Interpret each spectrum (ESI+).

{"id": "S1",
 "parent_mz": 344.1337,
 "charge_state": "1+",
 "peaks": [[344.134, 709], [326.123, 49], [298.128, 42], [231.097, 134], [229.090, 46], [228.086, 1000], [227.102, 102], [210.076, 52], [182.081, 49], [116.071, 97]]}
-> Likely formula C15H21NO8 ([M+H]+, ion C15H22NO8+). Estimated probability 0.79. Observed at 42 s.

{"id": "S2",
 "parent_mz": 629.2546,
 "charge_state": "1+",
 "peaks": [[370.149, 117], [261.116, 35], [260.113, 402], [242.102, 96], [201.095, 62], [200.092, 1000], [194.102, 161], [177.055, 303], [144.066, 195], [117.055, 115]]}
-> Tentative composition C28H41N2O14+. Estimated probability 0.59. Observed at 60 s.

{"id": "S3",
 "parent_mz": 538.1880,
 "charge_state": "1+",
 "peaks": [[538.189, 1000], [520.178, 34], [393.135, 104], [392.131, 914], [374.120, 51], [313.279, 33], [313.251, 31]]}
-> Losses from the precursor: C6H10O4 to 392.131. Likely formula C23H33NO12 ([M+Na]+, ion C23H33NNaO12+). Estimated probability 0.76. Observed at 88 s.

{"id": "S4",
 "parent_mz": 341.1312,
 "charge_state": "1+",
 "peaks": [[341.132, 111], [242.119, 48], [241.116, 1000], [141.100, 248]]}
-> Tentative composition C13H22N2NaO7+. Estimated probability 0.57. Observed at 102 s.

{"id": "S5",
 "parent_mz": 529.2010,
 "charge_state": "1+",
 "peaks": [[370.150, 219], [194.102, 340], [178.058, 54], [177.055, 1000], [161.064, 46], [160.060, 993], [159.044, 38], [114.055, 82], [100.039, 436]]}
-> Low-mass fragments fit 114.055 C5H8NO2+, 100.039 C4H6NO2+. Tentative formulas, best first: C27H33N2O7S+ 0.10. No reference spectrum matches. Observed at 102 s.

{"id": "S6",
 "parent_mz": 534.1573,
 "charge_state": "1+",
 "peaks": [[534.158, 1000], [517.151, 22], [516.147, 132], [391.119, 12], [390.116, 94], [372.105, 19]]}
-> Losses from the precursor: H2O to 516.147, C6H10O5 to 372.105. [M+Na]+ of C23H29NO12; a weak lead is Hygromycin A, CC(=O)C1OC(Oc2ccc(C=C(C)C(=O)NC3C(O)C(O)C4OCOC4C3O)cc2O)C(O)C1O or something close to it. Likely class: Organooxygen compounds. Estimated probability 0.69. Observed at 125 s.
Structure candidates for C23H29NO12 [M+Na]+, most likely first: Hygromycin A, CC(=O)C1OC(Oc2ccc(C=C(C)C(=O)NC3C(O)C(O)C4OCOC4C3O)cc2O)C(O)C1O: 0.69; CC(=O)C1OC(Oc2cc(C=C(C)C(=O)NC3C(O)C(O)C4OCOC4C3O)ccc2O)C(O)C1O: 0.04; CC(=O)C1OC(Oc2ccc(C=C(C)C(=O)NC3C(O)C(O)C(O)C4OCOC34)cc2O)C(O)C1O: 0.04; other: 0.23

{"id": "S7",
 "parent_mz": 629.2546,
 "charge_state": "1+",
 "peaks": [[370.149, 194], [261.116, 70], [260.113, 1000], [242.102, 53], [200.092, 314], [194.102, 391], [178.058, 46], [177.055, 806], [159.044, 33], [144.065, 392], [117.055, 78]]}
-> Tentative composition C28H41N2O14+. Estimated probability 0.59. Observed at 126 s.

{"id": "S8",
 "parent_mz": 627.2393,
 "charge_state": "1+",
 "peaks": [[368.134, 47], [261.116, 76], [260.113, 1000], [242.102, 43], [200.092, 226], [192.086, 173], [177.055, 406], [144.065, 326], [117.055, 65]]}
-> Low-mass fragments fit 144.065 C6H10NO3+, 117.055 C5H9O3+. No formula scored well. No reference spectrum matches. Observed at 139 s.

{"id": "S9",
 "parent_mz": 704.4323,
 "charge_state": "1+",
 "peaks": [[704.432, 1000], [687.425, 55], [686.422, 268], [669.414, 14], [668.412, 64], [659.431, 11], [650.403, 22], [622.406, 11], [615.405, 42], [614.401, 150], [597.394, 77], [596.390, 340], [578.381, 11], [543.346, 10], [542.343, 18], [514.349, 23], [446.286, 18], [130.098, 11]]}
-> Losses from the precursor: H2O to 686.422, 2 H2O to 668.412. Tentative formulas, best first: C46H58NO5+ 0.43. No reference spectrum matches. Observed at 147 s.

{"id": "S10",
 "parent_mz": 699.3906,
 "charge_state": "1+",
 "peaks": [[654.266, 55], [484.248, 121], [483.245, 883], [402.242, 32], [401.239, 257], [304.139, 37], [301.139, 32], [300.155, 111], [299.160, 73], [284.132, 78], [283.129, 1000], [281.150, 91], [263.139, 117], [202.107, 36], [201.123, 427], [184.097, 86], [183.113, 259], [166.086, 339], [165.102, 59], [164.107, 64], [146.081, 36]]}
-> Tentative composition C32H55N6O11+. Estimated probability 0.60. Observed at 175 s.

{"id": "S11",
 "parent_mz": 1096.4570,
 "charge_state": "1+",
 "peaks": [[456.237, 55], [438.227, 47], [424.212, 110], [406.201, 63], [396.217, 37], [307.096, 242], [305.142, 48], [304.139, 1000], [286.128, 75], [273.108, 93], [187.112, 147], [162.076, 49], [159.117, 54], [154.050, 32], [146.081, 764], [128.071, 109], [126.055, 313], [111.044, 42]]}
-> Low-mass fragments fit 159.117 C12H15+, 146.081 C6H12NO3+. No formula scored well. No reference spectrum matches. Observed at 200 s.

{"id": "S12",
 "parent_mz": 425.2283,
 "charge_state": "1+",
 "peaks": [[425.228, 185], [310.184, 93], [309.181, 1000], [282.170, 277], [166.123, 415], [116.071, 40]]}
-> Tentative composition C21H33N2O7+. Another ion of the same compound would help confirm this. Estimated probability 0.56. Observed at 219 s.

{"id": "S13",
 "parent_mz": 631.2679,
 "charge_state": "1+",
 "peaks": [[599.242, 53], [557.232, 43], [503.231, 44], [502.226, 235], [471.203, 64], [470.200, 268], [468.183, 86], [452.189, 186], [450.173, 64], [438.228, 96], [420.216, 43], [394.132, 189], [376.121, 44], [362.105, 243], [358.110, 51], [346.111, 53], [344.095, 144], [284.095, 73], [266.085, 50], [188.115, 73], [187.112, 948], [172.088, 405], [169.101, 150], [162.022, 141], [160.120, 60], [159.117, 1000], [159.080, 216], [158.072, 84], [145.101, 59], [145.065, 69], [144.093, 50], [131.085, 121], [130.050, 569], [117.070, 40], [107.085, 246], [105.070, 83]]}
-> Losses from the precursor: C5H7NO3 to 502.226. Low-mass fragments fit 159.117 C12H15+, 130.050 C5H8NO3+, 107.085 C8H11+. Tentative formulas, best first: C32H43N2O9S+ 0.10. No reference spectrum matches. Observed at 221 s.

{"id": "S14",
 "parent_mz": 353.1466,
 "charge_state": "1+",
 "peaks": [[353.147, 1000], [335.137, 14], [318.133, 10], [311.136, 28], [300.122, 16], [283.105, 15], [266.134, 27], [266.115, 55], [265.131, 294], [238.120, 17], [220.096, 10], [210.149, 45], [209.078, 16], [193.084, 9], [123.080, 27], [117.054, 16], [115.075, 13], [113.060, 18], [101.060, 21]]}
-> Likely formula C18H22N2O4 ([M+Na]+, ion C18H22N2NaO4+). Estimated probability 0.74. Observed at 229 s.

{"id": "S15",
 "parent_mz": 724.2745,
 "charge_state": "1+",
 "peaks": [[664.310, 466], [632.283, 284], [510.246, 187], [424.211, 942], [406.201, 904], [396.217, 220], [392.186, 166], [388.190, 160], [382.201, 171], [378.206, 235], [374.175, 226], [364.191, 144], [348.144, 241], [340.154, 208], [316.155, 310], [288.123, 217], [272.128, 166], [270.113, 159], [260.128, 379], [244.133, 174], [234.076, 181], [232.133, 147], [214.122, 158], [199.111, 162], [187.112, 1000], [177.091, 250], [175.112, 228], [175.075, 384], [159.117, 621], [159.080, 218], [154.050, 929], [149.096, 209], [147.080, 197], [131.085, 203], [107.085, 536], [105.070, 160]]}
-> Low-mass fragments fit 159.117 C12H15+, 154.050 C7H8NO3+, 107.085 C8H11+. Tentative formulas, best first: C41H42NO11+ 0.48. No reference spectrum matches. Observed at 233 s.

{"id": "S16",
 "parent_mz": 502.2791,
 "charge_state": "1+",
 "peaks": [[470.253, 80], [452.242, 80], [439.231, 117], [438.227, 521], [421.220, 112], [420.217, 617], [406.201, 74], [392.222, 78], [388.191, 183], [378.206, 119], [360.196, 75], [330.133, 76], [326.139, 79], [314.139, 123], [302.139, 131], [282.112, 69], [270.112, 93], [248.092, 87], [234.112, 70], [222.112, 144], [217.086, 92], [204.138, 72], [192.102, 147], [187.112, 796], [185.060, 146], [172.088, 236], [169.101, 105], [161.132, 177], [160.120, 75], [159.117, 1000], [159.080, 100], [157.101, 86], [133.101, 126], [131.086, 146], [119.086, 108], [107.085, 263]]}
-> [M+H]+ of C28H39NO7; a weak lead is COC1C=CC=C(C)C(=O)NC2=CC(=O)C(C)=C(CC(C)CC(OC)C(O)C(C)C=C(C)C1O)C2=O or something close to it. Estimated probability 0.50. Observed at 243 s.

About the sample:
Organism: Streptomyces sp.
Instrument: Q Exactive
Preparation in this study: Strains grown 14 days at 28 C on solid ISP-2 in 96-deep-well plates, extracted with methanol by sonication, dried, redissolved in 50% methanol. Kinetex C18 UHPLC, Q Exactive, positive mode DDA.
Sample metadata: method: C18 reversed phase, positive mode DDA, Q Exactive; medium: ISP-2 agar; material: culture extract; time: 14 days; extract: methanol
Data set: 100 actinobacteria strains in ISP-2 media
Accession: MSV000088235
